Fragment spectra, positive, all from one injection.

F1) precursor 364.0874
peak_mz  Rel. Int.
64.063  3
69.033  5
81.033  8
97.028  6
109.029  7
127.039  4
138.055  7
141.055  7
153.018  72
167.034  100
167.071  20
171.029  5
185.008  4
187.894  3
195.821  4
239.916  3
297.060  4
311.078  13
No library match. Tentative formulas, best first: C13H18NO11+ (score 0.66, explains 72%). Under C13H18NO11+: fragment formulas: 185.008 C7H5O6+, 171.029 C7H7O5+, 167.071 C9H11O3+, 167.034 C8H7O4+, 153.018 C7H5O4+, 141.055 C7H9O3+, 138.055 C7H8NO2+, 127.039 C6H7O3+, 109.029 C6H5O2+, 97.028 C5H5O2+, 81.033 C5H5O+, 69.033 C4H5O+. Elutes at 181 s.

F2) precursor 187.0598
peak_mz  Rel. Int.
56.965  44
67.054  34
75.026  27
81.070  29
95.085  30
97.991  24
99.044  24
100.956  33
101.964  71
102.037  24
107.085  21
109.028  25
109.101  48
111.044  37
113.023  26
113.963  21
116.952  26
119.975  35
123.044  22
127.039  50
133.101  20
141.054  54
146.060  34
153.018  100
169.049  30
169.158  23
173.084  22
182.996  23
Ion C8H11O5+, likely [M+H]+ of C8H10O5; structure open. Elutes at 160 s.

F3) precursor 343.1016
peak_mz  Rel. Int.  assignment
69.034  5  C4H5O+
75.026  15
97.028  4
101.023  4  C4H5O3+
105.034  14  C7H5O+
109.028  9  C6H5O2+
127.038  15  C6H7O3+
128.042  4
153.018  31  C7H5O4+
154.022  3
163.075  17  C10H11O2+
171.029  8  C7H7O5+
181.049  100  C9H9O4+
182.054  3
Best ion formula, uncertain: C15H19O9+. Elutes at 156 s.

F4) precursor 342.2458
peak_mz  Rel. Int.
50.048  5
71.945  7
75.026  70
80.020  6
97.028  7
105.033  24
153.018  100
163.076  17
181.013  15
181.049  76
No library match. No formula scored well. Fragments with one fitting formula: 105.033 C7H5O+, 97.028 C5H5O2+. Elutes at 182 s.

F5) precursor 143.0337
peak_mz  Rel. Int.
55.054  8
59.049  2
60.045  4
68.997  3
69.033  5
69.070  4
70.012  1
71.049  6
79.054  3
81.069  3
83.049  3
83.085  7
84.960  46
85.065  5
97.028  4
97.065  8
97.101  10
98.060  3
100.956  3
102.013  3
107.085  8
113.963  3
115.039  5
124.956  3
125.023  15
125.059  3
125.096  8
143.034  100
Ion C6H7O4+, likely [M+H]+ of C6H6O4; structure open. Elutes at 184 s.

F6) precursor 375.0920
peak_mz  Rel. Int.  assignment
127.039  6  C6H7O3+
137.059  30  C8H9O2+
153.018  100  C7H5O4+
171.029  7  C7H7O5+
203.069  13  C12H11O3+
Ion C15H19O11+, likely [M+H]+ of C15H18O11; structure open. Elutes at 176 s.

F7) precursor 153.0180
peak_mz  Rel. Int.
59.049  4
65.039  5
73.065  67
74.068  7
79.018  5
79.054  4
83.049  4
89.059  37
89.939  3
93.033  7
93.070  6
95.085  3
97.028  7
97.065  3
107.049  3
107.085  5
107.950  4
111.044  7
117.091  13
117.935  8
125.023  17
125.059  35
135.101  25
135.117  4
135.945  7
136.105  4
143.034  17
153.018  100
Best ion formula, uncertain: C7H5O4+. Much of the strong signal is not assigned to this ion. Elutes at 198 s.

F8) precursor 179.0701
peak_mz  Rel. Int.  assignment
56.965  11
59.049  27  C3H7O+
73.028  22  C3H5O2+
73.065  11
75.026  62
84.960  6
89.060  28
91.054  30  C7H7+ loss of C3H4O3
105.033  51  C7H5O+ loss of C3H6O2
113.964  22
115.039  6  C5H7O3+ loss of C5H4
117.070  26  C9H9+ loss of CH2O3
117.091  7
117.980  7
118.032  55
119.049  50  C8H7O+ loss of C2H4O2
119.086  28
121.065  11  C8H9O+ loss of C2H2O2
133.065  11  C9H9O+ loss of CH2O2
136.042  15
137.964  22
145.065  92
147.044  100  C9H7O2+ loss of CH4O
150.027  33
151.076  10  C9H11O2+ loss of CO
161.060  24  C10H9O2+ loss of H2O
161.096  30
179.070  45  C10H11O3+ (precursor)
Ion C10H11O3+, likely [M+H]+ of C10H10O3; structure open. Elutes at 179 s.

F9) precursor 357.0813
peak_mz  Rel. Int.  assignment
81.033  7  C5H5O+
85.028  4
109.028  6  C6H5O2+
118.077  7
127.039  15  C6H7O3+
153.018  100  C7H5O4+
161.096  36  C11H13O+
162.099  7
176.119  16
177.091  15  C11H13O2+
249.185  28
250.188  12
Best ion formula, uncertain: C15H17O10+. Elutes at 172 s.

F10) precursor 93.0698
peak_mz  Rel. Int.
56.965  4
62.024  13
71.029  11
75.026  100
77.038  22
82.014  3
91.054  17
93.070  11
Ion formula C7H9+; adduct and structure open. Much of the strong signal is not assigned to this ion. Elutes at 183 s.

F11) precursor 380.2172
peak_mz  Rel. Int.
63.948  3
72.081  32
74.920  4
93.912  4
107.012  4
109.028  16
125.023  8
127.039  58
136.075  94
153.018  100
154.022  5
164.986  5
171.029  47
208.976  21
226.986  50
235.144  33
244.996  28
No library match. Tentative formulas, best first: C19H30N3O5+ (score 0.54, explains 64%). Top candidate: [M+H]+ of C19H29N3O5. Under C19H30N3O5+: main product ions: 235.144 C13H19N2O2+, 171.029 C7H7O5+, 153.018 C7H5O4+, 136.075 C8H10NO+, 127.039 C6H7O3+, 125.023 C6H5O3+, 109.028 C6H5O2+, 72.081 C4H10N+. Elutes at 165 s.

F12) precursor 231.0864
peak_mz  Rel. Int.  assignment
75.989  8
95.086  7  C7H11+
96.960  10
101.060  8  C5H9O2+
111.044  16  C6H7O2+
113.964  13
117.934  7
125.060  11  C7H9O2+
128.950  9
135.044  9  C8H7O2+ loss of C2H8O4
137.060  9  C8H9O2+ loss of C2H6O4
144.959  8
149.059  61  C9H9O2+ loss of CH6O4
150.062  10
153.019  8  C7H5O4+ loss of C3H10O2
153.054  100  C8H9O3+ loss of C2H6O3
154.058  11
167.070  19  C9H11O3+ loss of CH2O2 + H2O
195.065  42  C10H11O4+ loss of 2 H2O
214.085  56
Best ion formula, uncertain: C10H15O6+. Elutes at 195 s.

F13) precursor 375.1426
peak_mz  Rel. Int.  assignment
53.039  3
73.047  7
81.033  14  C5H5O+
96.044  5
97.028  5  C5H5O2+
109.029  24  C6H5O2+
119.049  4
121.065  4
127.039  7  C6H7O3+
131.050  3
137.060  98  C8H9O2+
138.063  5
147.043  5  C9H7O2+
153.018  100  C7H5O4+
154.022  4
161.059  17  C10H9O2+
167.034  31  C8H7O4+
175.075  8  C11H11O2+
177.017  5  C9H5O4+
179.070  3
191.070  5  C11H11O3+
195.028  40  C9H7O5+
196.033  4
203.070  50  C12H11O3+
260.106  4
285.111  4  C17H17O4+ loss of C3H6O3
310.734  4
Best ion formula, uncertain: C20H23O7+. A better scan would help confirm this. Elutes at 158 s.

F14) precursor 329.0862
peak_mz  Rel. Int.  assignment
75.026  57
81.033  12  C5H5O+
85.028  3
91.054  12  C7H7+
98.984  52
109.028  3
117.073  9
141.055  3
149.023  4
153.018  20  C7H5O4+
167.034  100  C8H7O4+
185.007  3
221.985  4
241.951  3
286.220  4
Best ion formula, uncertain: C14H17O9+. Elutes at 167 s.

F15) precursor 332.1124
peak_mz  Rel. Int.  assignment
98.984  7
127.039  4
149.060  17  C9H9O2+
151.039  30  C8H7O3+
153.018  100  C7H5O4+
171.028  4
181.049  65  C9H9O4+
182.053  3
209.081  61  C11H13O4+
332.113  8  C17H18NO6+ (precursor)
Best ion formula, uncertain: C17H18NO6+. A better scan would help confirm this. Elutes at 200 s.

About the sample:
The study covers: Aspergillaceae sp., Meruliaceae sp.
MS platform: Q Exactive Plus
Sample: extract: 50/50 methanol/water; material: unwetted wood shavings
Title: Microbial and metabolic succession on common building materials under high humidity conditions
